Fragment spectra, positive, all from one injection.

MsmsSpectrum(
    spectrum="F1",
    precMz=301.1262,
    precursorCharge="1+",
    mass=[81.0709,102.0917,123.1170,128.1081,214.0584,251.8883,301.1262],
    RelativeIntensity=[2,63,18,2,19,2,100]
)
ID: C13H18N4NaO3+; most likely C13H18N4O3 as [M+Na]+. No structure assigned. Another ion of the same compound would help confirm this. (p = 0.80). RT = 56 s.
Peaks:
- 301.1262 = C13H18N4NaO3+ precursor
- 214.0584 = C9H9N3NaO2+ (loss of C4H9NO)
- 123.1170 = C9H15+ (loss of C4H3N4NaO3)
- 102.0917 = C5H12NO+ (loss of C8H6N3NaO2)

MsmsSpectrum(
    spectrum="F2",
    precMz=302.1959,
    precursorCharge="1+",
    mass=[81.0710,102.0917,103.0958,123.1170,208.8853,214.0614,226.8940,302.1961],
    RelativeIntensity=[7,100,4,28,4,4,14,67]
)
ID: [M+H]+ of C15H27NO5; best candidate, uncertain: CC1(C)CC(OC(=O)CCC(=O)O)CC(C)(C)N1CCO. (p = 0.64). RT = 55 s.
Peaks:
- 302.1961 = C15H28NO5+ precursor
- 123.1170 = C9H15+ (loss of C6H13NO5)
- 102.0917 = C5H12NO+
- 81.0710 = C6H9+
Structure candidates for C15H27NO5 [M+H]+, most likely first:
- CC1(C)CC(OC(=O)CCC(=O)O)CC(C)(C)N1CCO 64%
- CC1(C)CC(O)CC(C)(C)N1CCOC(=O)CCC(=O)O 5%
- CCON1C(C)(C)CC(OC(=O)CCC(=O)O)CC1(C)C 4%
- CC(O)N1C(C)(C)CC(OC(=O)CCC(=O)O)CC1(C)C 3%
- not listed 24%

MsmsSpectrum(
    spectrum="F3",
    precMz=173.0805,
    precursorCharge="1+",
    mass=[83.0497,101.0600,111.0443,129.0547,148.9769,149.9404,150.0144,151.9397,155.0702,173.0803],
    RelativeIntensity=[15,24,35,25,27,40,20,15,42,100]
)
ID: The ion is C8H13O4+. RT = 56 s

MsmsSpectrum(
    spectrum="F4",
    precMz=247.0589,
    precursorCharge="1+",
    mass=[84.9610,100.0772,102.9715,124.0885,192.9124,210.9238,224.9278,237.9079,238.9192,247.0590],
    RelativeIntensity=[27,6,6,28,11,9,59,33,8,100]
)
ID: The ion is C9H12KN4O2+. Another ion of the same compound would help confirm this. Much of the strong signal is not assigned to this ion. RT = 55 s

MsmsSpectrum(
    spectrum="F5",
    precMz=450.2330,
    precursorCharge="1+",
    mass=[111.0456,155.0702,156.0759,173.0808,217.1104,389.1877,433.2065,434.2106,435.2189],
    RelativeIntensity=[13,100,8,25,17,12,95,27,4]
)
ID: [M+NH4]+ of C20H32O10, probably 1,4,7,14,17,20-hexaoxacyclohexacosane-8,13,21,26-tetrone, O=C1CCCCC(=O)OCCOCCOC(=O)CCCCC(=O)OCCOCCO1. Likely class: Carboxylic acids and derivatives. (p = 0.73). RT = 56 s.
Peaks:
- 433.2065 = C20H33O10+ (loss of NH3)
- 173.0808 = C8H13O4+
- 111.0456 = C6H7O2+
Structure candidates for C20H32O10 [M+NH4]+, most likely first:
- 1,4,7,14,17,20-hexaoxacyclohexacosane-8,13,21,26-tetrone, O=C1CCCCC(=O)OCCOCCOC(=O)CCCCC(=O)OCCOCCO1 73%
- not listed 27%

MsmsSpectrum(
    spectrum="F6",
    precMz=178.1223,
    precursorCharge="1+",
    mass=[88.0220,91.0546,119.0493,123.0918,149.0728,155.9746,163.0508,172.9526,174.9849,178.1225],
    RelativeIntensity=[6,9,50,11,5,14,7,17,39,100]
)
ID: The ion is C11H16NO+. RT = 55 s

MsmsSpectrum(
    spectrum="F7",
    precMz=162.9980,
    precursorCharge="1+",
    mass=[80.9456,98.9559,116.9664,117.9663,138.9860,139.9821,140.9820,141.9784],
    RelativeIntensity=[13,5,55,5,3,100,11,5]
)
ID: Reads as inorganic or metal-containing ion. (p = 0.80). RT = 56 s

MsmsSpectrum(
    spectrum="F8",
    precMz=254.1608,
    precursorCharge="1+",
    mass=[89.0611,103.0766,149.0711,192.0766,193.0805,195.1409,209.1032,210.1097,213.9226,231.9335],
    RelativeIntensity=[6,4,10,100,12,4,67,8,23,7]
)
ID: Losses from the precursor: C2H7N to 209.1032. Low-mass fragments fit 89.0611 C4H9O2+. RT = 55 s

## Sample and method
Organism or sample type: Homo sapiens
Mass spectrometer: Q Exactive
Preparation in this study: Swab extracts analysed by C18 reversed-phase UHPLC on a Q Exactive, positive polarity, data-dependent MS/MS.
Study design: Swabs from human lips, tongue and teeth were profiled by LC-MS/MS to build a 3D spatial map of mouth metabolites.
Material: mouth swab
Method: C18 RP-UHPLC, Q Exactive, positive mode
Data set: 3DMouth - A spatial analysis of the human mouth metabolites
